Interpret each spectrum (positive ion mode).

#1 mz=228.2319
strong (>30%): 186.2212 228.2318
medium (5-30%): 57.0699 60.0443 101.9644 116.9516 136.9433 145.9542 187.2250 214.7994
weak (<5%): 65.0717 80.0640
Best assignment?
Likely formula C14H29NO ([M+H]+, ion C14H30NO+). Class: Carboxylic acids and derivatives. Retention 11.7 min.
Ranked candidates for C14H29NO [M+H]+: N-dodecylacetamide, CCCCCCCCCCCCNC(C)=O, p=0.43 | CC(=O)NCCCCCCCCCC(C)C (in silico), p=0.08 | other, p=0.49
Assigned peaks: 57.0699 C4H9+ | 60.0443 C2H6NO+ | 186.2212 C12H28N+ | 228.2318 C14H30NO+ precursor

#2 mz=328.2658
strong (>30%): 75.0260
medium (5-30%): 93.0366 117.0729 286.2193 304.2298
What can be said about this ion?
Neutral losses: C3H6 to 286.2193. Tentative formulas, best first: C19H38NOS+ (score 0.25, explains 76%). Retention 11.7 min.

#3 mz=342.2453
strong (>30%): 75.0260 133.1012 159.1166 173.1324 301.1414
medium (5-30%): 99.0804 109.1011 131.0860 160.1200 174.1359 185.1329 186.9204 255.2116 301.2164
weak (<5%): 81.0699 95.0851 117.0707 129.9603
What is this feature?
Tentative formulas, best first: C19H36NO2S+ (score 0.79, explains 71%). Top candidate: [M+H]+ of C19H35NO2S. If C19H36NO2S+: peaks explained: 255.2116 C19H27+, 185.1329 C14H17+, 173.1324 C13H17+, 159.1166 C12H15+, 133.1012 C10H13+, 131.0860 C10H11+, 117.0707 C9H9+, 109.1011 C8H13+, 99.0804 C6H11O+, 95.0851 C7H11+, 81.0699 C6H9+, 75.0260 C3H7S+. Retention 11.7 min.

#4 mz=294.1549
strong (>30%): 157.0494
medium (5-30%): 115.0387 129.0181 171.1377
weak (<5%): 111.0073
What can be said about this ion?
[M+NH4]+ of C12H20O7, probably Triethyl citrate, CCOC(=O)CC(O)(CC(=O)OCC)C(=O)OCC. Class: Carboxylic acids and derivatives. Retention 11.7 min.
Ranked candidates for C12H20O7 [M+NH4]+: Triethyl citrate, CCOC(=O)CC(O)(CC(=O)OCC)C(=O)OCC, p=0.86 | other, p=0.14
Assigned peaks: 111.0073 C5H3O3+ | 115.0387 C5H7O3+ | 129.0181 C5H5O4+ | 157.0494 C7H9O4+ | 171.1377 C10H19O2+

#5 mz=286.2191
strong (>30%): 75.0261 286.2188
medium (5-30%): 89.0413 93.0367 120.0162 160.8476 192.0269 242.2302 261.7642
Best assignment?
Neutral losses: CO2 to 242.2302. Tentative formulas, best first: C16H32NOS+ (score 0.38, explains 49%). Retention 11.8 min.

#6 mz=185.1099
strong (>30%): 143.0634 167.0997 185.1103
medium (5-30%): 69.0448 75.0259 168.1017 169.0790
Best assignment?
Neutral losses: H2O to 167.0997, C3H6 to 143.0634. Small ions: 69.0448 C3H5N2+. Retention 11.8 min.

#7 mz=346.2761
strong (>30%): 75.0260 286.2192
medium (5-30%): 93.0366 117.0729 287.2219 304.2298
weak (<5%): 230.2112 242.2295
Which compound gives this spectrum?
Neutral losses: C3H6 to 304.2298. Tentative formulas, best first: C19H40NO2S+ (score 0.11, explains 80%). Retention 11.8 min.

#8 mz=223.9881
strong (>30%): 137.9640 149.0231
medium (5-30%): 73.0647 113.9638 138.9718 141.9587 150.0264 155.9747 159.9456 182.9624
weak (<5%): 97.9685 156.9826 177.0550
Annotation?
Reads as inorganic or metal-containing ion. Retention 11.9 min.

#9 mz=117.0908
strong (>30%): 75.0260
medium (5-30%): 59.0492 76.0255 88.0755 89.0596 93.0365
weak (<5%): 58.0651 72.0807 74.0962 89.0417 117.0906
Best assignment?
Composition C6H13O2+; not identified further. A better scan would help confirm this. Some main peaks are unassigned, so the spectrum may be mixed. Retention 11.9 min.

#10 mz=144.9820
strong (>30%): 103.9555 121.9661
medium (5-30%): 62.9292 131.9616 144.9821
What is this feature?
Reads as inorganic or metal-containing ion. Retention 11.9 min.

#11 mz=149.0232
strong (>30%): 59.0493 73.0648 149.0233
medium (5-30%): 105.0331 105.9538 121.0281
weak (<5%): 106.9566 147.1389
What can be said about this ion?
Composition C8H5O3+; not identified further. A better scan would help confirm this. Some main peaks are unassigned, so the spectrum may be mixed. Retention 11.9 min.

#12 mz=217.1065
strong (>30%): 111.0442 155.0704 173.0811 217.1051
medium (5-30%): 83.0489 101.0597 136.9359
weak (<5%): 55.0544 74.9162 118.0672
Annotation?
Tentative formulas, best first: C10H17O5+ (score 0.85, explains 80%). Top candidate: [M+H]+ of C10H16O5. If C10H17O5+: fragment formulas: 173.0811 C8H13O4+, 155.0704 C8H11O3+, 111.0442 C6H7O2+, 101.0597 C5H9O2+, 83.0489 C5H7O+, 55.0544 C4H7+. Retention 11.9 min.

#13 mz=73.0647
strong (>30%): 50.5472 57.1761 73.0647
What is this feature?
Ion formula probably C4H9O+. A better scan would help confirm this. Retention 12.0 min.

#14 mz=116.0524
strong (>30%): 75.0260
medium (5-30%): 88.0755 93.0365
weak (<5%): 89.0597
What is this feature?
Ion formula probably C5H10NS+. Retention 12.0 min.
Assigned peaks: 75.0260 C3H7S+

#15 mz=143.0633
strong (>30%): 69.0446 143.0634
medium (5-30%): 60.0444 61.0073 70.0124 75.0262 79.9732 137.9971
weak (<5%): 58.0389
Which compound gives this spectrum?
Likely formula C6H10N2S ([M+H]+, ion C6H11N2S+). A better scan would help confirm this. Retention 12.0 min.
Ranked candidates for C6H10N2S [M+H]+: 2-pyrazol-1-ylpropane-2-thiol, CC(C)(S)n1cccn1, p=0.09 | 3-imidazol-1-ylpropane-1-thiol, SCCCn1ccnc1, p=0.03 | 1-imidazol-1-ylpropane-2-thiol, CC(S)Cn1ccnc1, p=0.03 | other, p=0.85
Assigned peaks: 69.0446 C3H5N2+ | 75.0262 C3H7S+ | 143.0634 C6H11N2S+ precursor

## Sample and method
Listed for the study as a whole: Aspergillaceae sp., Meruliaceae sp.
Mass spectrometer: Q Exactive Plus
Study design: Thirty wood species were naturally inoculated, wetted and held at high humidity to study microbial growth. Ethanol swab extracts of the microbial growth (SE) and methanol/water extracts of unwetted wood shavings (WS) were analysed by LC-MS/MS to relate wood chemistry to microbial growth.
Material: surface swab of wetted wood coupon (microbial growth)
Method: reverse phase LC-MS/MS, Q Exactive Plus
Extract: ethanol swab extract
Title: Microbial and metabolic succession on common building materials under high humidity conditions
